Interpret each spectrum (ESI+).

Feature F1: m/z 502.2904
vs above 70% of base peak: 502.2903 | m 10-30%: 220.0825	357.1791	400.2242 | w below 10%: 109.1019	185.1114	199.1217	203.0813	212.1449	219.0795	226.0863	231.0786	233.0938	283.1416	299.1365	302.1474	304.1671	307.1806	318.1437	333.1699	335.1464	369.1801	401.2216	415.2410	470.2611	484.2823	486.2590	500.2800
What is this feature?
Losses from the precursor: CH4O to 470.2611. Low-mass fragments fit 109.1019 C8H13+. Ranked ion formulas (unconfirmed): C23H46NNaO7P+ (90% of fragment height); C27H40N3O6+ (86% of fragment height). RT = 163 s

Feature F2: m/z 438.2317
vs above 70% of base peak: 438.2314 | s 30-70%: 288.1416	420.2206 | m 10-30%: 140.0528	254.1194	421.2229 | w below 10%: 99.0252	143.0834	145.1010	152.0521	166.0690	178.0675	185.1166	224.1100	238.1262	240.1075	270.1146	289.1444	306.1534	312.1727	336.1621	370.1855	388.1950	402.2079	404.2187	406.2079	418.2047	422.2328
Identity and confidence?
Losses from the precursor: H2O to 420.2206, 2 H2O to 402.2079. Ranked ion formulas (unconfirmed): C23H36NO5S+ (83% of fragment height). The first would be C23H35NO5S as [M+H]+. Under C23H36NO5S+: fragments: 420.2206 C23H34NO4S+, 402.2079 C23H32NO3S+, 388.1950 C22H30NO3S+, 370.1855 C22H28NO2S+, 336.1621 C18H26NO3S+, 306.1534 C17H24NO2S+, 288.1416 C17H22NOS+, 270.1146 C13H20NO3S+, 254.1194 C13H20NO2S+, 238.1262 C13H20NOS+, 224.1100 C12H18NOS+, 185.1166 C10H17O3+, 178.0675 C10H12NS+, 166.0690 C9H12NS+, 152.0521 C8H10NS+, 145.1010 C11H13+, 140.0528 C7H10NS+, 99.0252 C5H7S+. RT = 172 s

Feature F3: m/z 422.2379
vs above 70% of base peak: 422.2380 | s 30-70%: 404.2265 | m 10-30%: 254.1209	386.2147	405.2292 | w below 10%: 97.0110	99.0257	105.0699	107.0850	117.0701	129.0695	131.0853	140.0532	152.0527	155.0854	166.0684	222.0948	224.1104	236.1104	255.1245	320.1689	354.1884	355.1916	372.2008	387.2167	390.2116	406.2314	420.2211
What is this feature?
Tentative composition C23H36NO4S+. RT = 171 s.
Fragment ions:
- 422.2380: C23H36NO4S+ precursor
- 404.2265: C23H34NO3S+ (loss of H2O)
- 390.2116: C22H32NO3S+ (loss of CH4O)
- 386.2147: C23H32NO2S+ (loss of 2 H2O)
- 372.2008: C22H30NO2S+ (loss of CH6O2)
- 354.1884: C22H28NOS+ (loss of CH8O3)
- 320.1689: C18H26NO2S+
- 254.1209: C13H20NO2S+
- 236.1104: C13H18NOS+
- 224.1104: C12H18NOS+
- 222.0948: C12H16NOS+
- 166.0684: C9H12NS+
- 152.0527: C8H10NS+
- 140.0532: C7H10NS+
- 131.0853: C10H11+
- 105.0699: C8H9+
- 97.0110: C5H5S+

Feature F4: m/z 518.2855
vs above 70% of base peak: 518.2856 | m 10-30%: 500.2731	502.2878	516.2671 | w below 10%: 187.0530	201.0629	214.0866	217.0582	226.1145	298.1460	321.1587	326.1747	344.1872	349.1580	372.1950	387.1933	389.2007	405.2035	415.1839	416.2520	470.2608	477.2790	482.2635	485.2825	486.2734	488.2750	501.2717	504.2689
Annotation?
Losses from the precursor: H2O to 500.2731, CH2O to 488.2750, 2 H2O to 482.2635. Ranked ion formulas (unconfirmed): C27H40N3O7+ (96% of fragment height). RT = 163 s

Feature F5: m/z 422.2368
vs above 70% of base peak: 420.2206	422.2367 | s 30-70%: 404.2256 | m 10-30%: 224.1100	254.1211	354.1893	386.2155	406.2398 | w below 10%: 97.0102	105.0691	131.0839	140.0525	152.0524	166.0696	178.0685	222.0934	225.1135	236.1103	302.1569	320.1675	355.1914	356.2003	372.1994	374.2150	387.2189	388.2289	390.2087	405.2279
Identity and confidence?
Tentative composition C23H36NO4S+. RT = 177 s.
Fragment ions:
- 422.2367: C23H36NO4S+ precursor
- 404.2256: C23H34NO3S+ (loss of H2O)
- 390.2087: C22H32NO3S+ (loss of CH4O)
- 386.2155: C23H32NO2S+ (loss of 2 H2O)
- 374.2150: C22H32NO2S+ (loss of CH4O2)
- 372.1994: C22H30NO2S+ (loss of CH6O2)
- 354.1893: C22H28NOS+ (loss of CH8O3)
- 320.1675: C18H26NO2S+
- 254.1211: C13H20NO2S+
- 236.1103: C13H18NOS+
- 224.1100: C12H18NOS+
- 222.0934: C12H16NOS+
- 178.0685: C10H12NS+
- 152.0524: C8H10NS+
- 140.0525: C7H10NS+
- 105.0691: C8H9+
- 97.0102: C5H5S+

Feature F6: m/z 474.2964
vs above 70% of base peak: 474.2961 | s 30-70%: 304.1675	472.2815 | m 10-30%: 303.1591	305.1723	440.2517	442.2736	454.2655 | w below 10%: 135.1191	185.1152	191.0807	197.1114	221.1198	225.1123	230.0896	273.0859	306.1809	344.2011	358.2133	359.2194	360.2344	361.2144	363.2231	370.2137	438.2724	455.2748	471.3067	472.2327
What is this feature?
Losses from the precursor: 2 H2O to 438.2724. RT = 170 s

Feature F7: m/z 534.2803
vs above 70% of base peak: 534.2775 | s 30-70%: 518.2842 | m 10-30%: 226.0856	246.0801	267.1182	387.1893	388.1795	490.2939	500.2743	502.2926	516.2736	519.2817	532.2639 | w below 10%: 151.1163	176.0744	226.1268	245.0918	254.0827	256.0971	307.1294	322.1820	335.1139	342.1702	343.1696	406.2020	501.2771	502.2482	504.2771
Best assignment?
Ranked ion formulas (unconfirmed): C27H40N3O8+ (77% of fragment height). RT = 161 s

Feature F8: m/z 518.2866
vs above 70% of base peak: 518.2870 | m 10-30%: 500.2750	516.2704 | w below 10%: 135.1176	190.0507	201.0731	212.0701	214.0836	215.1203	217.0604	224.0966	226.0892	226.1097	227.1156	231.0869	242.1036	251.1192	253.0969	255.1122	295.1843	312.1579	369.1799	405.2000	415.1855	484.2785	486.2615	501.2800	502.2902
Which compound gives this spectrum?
Losses from the precursor: H2O to 500.2750, CH4O to 486.2615. Low-mass fragments fit 135.1176 C10H15+. Ranked ion formulas (unconfirmed): C27H40N3O7+ (96% of fragment height). RT = 164 s

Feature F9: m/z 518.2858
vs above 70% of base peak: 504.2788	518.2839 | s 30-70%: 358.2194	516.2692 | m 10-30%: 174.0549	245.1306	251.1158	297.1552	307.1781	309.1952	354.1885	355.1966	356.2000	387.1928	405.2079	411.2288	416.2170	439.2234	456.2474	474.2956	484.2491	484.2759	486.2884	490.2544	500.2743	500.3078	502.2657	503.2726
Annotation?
Losses from the precursor: H2O to 500.2743, C2H4 to 490.2544, CO2 to 474.2956. RT = 176 s

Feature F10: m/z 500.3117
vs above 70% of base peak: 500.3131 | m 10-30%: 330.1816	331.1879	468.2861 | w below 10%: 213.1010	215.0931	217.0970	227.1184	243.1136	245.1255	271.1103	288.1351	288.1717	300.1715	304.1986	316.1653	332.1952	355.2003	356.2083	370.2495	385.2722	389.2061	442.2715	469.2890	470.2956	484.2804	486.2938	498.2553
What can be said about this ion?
Losses from the precursor: CH4O to 468.2861. Ranked ion formulas (unconfirmed): C28H42N3O5+ (85% of fragment height). RT = 169 s

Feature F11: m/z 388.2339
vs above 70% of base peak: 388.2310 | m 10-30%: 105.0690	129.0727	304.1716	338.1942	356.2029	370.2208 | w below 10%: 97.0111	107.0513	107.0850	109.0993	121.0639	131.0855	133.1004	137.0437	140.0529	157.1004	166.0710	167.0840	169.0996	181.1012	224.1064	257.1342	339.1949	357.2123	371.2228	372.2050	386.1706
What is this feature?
Low-mass fragments fit 157.1004 C12H13+, 133.1004 C10H13+, 131.0855 C10H11+, 107.0850 C8H11+. RT = 177 s

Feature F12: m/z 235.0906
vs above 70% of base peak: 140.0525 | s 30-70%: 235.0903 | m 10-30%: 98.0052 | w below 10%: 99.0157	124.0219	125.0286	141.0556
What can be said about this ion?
Ion C12H15N2OS+, likely [M+H]+ of C12H14N2OS; structure open. RT = 172 s.
Fragment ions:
- 235.0903: C12H15N2OS+ precursor
- 140.0525: C7H10NS+ (loss of C5H5NO)
- 98.0052: C4H4NS+
Possible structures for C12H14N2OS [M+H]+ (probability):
- 1-[(2-propyl-1,3-thiazol-4-yl)methyl]pyridin-2-one, CCCc1nc(Cn2ccccc2=O)cs1: 0.06
- 1-[(2-propyl-1,3-thiazol-4-yl)methyl]pyridin-4-one, CCCc1nc(Cn2ccc(=O)cc2)cs1: 0.04
- not listed: 0.90

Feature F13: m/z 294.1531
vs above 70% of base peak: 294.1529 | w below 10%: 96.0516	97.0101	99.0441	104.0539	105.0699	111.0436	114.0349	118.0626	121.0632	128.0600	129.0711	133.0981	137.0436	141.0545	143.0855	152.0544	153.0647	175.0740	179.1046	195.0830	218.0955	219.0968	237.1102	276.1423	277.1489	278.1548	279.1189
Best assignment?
Tentative composition C12H24NO7+. This spectrum alone may not be enough to confirm it. RT = 165 s

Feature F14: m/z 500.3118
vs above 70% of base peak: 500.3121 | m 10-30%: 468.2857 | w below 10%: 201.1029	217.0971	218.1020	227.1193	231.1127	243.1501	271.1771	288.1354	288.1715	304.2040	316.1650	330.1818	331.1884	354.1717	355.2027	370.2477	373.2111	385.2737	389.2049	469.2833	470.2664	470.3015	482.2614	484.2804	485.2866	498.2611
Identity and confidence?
Losses from the precursor: CH2O to 470.3015, CH4O to 468.2857. Ranked ion formulas (unconfirmed): C28H42N3O5+ (95% of fragment height). RT = 170 s

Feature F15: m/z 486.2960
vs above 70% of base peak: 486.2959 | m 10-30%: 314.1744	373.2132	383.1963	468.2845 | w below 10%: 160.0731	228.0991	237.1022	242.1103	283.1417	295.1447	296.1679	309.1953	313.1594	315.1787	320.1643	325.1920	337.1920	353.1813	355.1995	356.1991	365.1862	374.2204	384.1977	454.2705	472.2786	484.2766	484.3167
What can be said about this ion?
Losses from the precursor: H2O to 468.2845, CH4O to 454.2705. RT = 173 s

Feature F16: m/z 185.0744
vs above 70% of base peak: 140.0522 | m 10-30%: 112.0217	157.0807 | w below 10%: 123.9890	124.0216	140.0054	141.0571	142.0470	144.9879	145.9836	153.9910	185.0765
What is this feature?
Losses from the precursor: CH3NO to 140.0522. Ranked ion formulas (unconfirmed): C8H13N2OS+ (40% of fragment height). RT = 163 s

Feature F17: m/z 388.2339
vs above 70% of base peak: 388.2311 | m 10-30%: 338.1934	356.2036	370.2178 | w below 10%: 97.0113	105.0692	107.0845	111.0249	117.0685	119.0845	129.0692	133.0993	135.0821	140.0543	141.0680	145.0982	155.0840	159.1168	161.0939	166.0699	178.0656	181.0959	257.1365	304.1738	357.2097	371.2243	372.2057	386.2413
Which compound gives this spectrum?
Low-mass fragments fit 159.1168 C12H15+, 129.0692 C10H9+, 105.0692 C8H9+. RT = 176 s

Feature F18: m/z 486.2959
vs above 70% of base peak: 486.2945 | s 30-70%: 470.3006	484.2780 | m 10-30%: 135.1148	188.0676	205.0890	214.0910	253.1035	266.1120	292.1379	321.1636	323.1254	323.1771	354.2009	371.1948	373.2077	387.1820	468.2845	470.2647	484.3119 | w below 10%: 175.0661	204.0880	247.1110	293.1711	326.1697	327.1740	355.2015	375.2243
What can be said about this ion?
Losses from the precursor: H2O to 468.2845. RT = 168 s

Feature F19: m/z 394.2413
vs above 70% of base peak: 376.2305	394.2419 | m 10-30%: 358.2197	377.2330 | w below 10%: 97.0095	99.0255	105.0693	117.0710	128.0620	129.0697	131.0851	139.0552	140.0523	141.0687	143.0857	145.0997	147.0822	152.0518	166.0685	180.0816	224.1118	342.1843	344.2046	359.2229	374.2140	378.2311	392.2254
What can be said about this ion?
Losses from the precursor: H2O to 376.2305, 2 H2O to 358.2197. Ranked ion formulas (unconfirmed): C22H36NO3S+ (70% of fragment height). Under C22H36NO3S+: assigned ions: 376.2305 C22H34NO2S+, 358.2197 C22H32NOS+, 344.2046 C21H30NOS+, 166.0685 C9H12NS+, 140.0523 C7H10NS+, 129.0697 C10H9+, 105.0693 C8H9+. RT = 176 s

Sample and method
Organism: Cyanobacteria
Mass spectrometer: maXis
Study: Cyanobacteria Plate 32 33 34
Keywords: cyanobacterial extracts
MassIVE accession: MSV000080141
